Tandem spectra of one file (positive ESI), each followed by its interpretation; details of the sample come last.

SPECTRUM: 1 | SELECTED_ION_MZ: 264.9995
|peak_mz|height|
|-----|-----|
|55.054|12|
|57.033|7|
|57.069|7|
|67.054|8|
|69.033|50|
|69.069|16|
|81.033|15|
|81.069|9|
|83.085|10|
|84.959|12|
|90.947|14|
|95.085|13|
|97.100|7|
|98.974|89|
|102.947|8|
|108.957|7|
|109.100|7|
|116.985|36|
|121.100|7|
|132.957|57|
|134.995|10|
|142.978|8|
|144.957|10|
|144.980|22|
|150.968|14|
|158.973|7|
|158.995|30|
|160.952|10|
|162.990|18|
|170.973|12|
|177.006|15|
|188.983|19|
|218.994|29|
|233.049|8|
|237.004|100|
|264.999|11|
Reads as metal adduct ion. Estimated probability 0.54. RT = 75 s

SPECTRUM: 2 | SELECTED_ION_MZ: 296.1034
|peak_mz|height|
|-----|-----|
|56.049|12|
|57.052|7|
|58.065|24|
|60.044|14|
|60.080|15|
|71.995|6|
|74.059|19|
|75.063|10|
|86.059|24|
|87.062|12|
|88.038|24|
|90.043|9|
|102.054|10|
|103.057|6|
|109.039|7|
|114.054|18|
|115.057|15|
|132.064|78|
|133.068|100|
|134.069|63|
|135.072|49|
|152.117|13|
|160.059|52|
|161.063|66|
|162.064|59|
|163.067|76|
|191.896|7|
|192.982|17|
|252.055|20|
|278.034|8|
Small ions: 152.117 C8H14N3+, 132.064 C5H10NO3+, 114.054 C5H8NO2+, 109.039 C5H5N2O+, 102.054 C4H8NO2+, 88.038 C3H6NO2+, 86.059 C4H8NO+, 74.059 C3H8NO+, 60.080 C3H10N+, 60.044 C2H6NO+, 58.065 C3H8N+, 56.049 C3H6N+. Formula: undetermined. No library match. RT = 78 s

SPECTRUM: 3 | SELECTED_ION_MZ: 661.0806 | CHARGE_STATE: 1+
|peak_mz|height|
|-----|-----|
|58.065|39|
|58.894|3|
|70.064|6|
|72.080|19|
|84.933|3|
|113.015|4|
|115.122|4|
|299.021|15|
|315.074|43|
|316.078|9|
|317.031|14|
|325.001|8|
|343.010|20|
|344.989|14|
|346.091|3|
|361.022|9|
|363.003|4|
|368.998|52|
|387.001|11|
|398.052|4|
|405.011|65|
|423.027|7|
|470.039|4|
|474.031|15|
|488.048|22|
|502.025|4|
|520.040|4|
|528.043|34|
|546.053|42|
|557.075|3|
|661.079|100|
Small ions: 115.122 C6H15N2+, 72.080 C4H10N+, 70.064 C4H8N+, 58.065 C3H8N+. Formula: undetermined. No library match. RT = 79 s

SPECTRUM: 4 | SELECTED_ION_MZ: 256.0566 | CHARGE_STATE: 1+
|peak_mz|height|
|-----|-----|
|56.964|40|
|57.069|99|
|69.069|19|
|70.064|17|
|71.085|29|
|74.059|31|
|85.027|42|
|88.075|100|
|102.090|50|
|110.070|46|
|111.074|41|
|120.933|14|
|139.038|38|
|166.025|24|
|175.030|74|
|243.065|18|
Small ions: 139.038 C7H7O3+, 110.070 C5H8N3+, 102.090 C5H12NO+, 88.075 C4H10NO+, 85.027 C4H5O2+, 74.059 C3H8NO+, 71.085 C5H11+, 70.064 C4H8N+, 69.069 C5H9+, 57.069 C4H9+. Commonly read as 110.070 (histidine immonium), 70.064 (proline immonium), though other structures fit. Formula: undetermined. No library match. RT = 80 s

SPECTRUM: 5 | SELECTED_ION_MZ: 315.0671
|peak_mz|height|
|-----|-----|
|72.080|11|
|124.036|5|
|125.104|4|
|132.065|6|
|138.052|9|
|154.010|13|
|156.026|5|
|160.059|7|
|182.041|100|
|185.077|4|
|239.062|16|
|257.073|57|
Best ion formula, uncertain: C11H16NaO9+. Another ion of the same compound would help confirm this. Estimated probability 0.57. RT = 82 s.
Peaks: 185.077 C7H14NaO4+

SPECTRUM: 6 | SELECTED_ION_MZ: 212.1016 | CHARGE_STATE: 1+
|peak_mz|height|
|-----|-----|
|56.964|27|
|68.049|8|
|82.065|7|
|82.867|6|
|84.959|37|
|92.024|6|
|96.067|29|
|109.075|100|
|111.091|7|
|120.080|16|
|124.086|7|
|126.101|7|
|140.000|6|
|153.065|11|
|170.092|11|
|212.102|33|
Likely N-Acetyl-3-methylhistidine, CC(=O)NC(Cc1cncn1C)C(=O)O (C9H13N3O3, [M+H]+). Likely class: Carboxylic acids and derivatives. Estimated probability 0.74. RT = 85 s.
Candidates for C9H13N3O3 [M+H]+, with the chance of each: 74% N-Acetyl-3-methylhistidine, CC(=O)NC(Cc1cncn1C)C(=O)O; 26% none of these
Peaks: 68.049 C4H6N+; 82.065 C5H8N+; 92.024 C4H2N3+; 109.075 C6H9N2+; 111.091 C6H11N2+; 120.080 C8H10N+ (CH4N2O3 lost); 124.086 C6H10N3+ (C3H4O3 lost); 126.101 C6H12N3+ (C3H2O3 lost); 153.065 C7H9N2O2+ (C2H5NO lost); 212.102 precursor

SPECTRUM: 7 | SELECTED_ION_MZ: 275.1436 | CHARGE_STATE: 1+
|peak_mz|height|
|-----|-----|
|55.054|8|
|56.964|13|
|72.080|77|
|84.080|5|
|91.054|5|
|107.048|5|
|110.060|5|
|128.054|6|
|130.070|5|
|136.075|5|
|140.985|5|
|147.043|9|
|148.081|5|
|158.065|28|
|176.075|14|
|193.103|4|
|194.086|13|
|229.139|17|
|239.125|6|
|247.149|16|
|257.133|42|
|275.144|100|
Losses from the precursor: CO to 247.149, CH2O2 to 229.139. Small ions: 110.060 C6H8NO+, 107.048 C7H7O+, 72.080 C4H10N+, 55.054 C4H7+. Formula: undetermined. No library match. RT = 93 s

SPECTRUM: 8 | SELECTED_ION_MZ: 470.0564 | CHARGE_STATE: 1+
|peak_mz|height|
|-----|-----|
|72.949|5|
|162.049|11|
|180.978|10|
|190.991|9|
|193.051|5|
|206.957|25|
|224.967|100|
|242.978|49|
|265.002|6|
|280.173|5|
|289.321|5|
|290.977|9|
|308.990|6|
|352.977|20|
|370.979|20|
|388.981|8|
Reads as inorganic or metal-containing ion. Estimated probability 0.65. RT = 95 s

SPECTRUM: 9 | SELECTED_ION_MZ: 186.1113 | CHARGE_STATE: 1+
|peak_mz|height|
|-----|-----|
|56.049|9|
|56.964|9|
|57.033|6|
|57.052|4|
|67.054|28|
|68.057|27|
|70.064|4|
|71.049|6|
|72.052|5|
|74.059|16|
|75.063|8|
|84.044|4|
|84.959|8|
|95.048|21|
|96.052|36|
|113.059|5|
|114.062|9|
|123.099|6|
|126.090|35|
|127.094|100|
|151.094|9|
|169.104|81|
Composition C9H16NO3+; not identified further. A better scan would help confirm this. Some main peaks are unassigned, so the spectrum may be mixed. RT = 102 s

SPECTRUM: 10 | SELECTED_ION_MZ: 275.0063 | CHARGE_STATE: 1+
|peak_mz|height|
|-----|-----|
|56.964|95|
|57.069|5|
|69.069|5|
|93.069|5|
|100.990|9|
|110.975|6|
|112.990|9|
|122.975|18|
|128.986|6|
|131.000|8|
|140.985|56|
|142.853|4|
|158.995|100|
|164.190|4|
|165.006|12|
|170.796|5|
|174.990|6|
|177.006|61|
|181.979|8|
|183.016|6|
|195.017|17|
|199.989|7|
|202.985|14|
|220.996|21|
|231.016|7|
Probably not a sample metabolite as such: calcium adduct ion, CaC8H11O8+. Estimated probability 0.64. RT = 103 s

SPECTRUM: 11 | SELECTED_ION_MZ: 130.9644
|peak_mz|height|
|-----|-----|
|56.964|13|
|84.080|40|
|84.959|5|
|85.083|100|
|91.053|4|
Losses from the precursor: C2H2O3 to 56.964. Formula: undetermined. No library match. RT = 107 s

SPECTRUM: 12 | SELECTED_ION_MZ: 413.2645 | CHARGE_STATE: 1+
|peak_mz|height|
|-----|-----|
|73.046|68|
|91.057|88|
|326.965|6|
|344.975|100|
Composition C24H38NaO4+; not identified further. A better scan would help confirm this. Some main peaks are unassigned, so the spectrum may be mixed. RT = 111 s

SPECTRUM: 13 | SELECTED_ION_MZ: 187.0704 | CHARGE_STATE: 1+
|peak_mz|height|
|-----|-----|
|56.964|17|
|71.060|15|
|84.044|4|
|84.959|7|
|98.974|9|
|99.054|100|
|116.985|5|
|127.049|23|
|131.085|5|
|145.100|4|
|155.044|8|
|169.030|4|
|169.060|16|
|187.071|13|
C7H11N2O4+; most likely C7H10N2O4 as [M+H]+. No structure assigned. Estimated probability 0.79. RT = 113 s.
Candidates for C7H10N2O4 [M+H]+, with the chance of each: 6% aspartyl-alanyl-diketopiperazine, CC1NC(=O)C(CC(=O)O)NC1=O; 5% 2-[(2S)-1-methyl-3,6-dioxopiperazin-2-yl]acetic acid, CN1C(=O)CNC(=O)C1CC(=O)O; 89% none of these
Peaks: 71.060 C3H7N2+; 84.044 C4H6NO+; 99.054 C4H7N2O+ (C3H4O3 lost); 127.049 C5H7N2O2+ (C2H4O2 lost); 155.044 C6H7N2O3+ (CH4O lost); 169.060 C7H9N2O3+ (H2O lost); 187.071 precursor

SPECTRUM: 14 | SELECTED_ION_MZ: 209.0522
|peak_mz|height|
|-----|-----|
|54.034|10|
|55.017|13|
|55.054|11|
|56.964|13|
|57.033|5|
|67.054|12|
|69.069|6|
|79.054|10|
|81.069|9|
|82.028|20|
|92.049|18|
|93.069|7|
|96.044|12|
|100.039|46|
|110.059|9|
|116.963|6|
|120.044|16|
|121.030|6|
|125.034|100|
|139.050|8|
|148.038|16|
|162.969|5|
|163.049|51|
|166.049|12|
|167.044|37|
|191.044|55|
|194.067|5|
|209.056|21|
C7H10N2NaO4+; most likely C7H10N2O4 as [M+Na]+. No structure assigned. Another ion of the same compound would help confirm this. Estimated probability 0.75. RT = 114 s.
Peaks: 54.034 C3H4N+; 55.017 C3H3O+; 55.054 C4H7+; 57.033 C3H5O+; 67.054 C5H7+; 69.069 C5H9+; 79.054 C6H7+; 81.069 C6H9+; 82.028 C4H4NO+; 92.049 C6H6N+; 93.069 C7H9+; 96.044 C5H6NO+; 100.039 C4H6NO2+; 110.059 C6H8NO+ (CH2NNaO3 lost); 120.044 C7H6NO+ (H4NNaO3 lost); 125.034 C5H5N2O2+ (C2H5NaO2 lost); 139.050 C6H7N2O2+ (CH3NaO2 lost); 167.044 C7H7N2O3+ (H3NaO lost)

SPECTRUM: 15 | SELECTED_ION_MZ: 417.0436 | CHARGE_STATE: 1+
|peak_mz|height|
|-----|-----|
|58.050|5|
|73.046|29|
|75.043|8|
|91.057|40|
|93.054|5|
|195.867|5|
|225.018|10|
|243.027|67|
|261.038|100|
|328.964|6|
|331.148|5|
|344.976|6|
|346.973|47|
Best ion formula, uncertain: C19H13O11+. Estimated probability 0.65. RT = 122 s.
Peaks: 243.027 C13H7O5+; 261.038 C13H9O6+

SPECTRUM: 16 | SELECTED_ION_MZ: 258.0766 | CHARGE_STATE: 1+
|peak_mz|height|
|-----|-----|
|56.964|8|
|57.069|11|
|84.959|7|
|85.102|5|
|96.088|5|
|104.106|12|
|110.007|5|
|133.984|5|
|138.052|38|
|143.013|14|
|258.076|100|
Small ions: 104.106 C5H14NO+, 57.069 C4H9+. Commonly read as 104.106 (choline), though other structures fit. Formula: undetermined. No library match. RT = 124 s

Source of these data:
Organism or sample type: Homo sapiens
Mass spectrometer: Orbitrap Fusion Lumos
Study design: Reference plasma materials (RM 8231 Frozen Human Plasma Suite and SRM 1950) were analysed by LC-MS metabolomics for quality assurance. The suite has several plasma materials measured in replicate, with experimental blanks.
This injection: extract: cold ethanol protein precipitation; material: plasma (NIST RM 8231 suite); group: suite 3 material A; method: C18 HSS T3, positive mode
Title: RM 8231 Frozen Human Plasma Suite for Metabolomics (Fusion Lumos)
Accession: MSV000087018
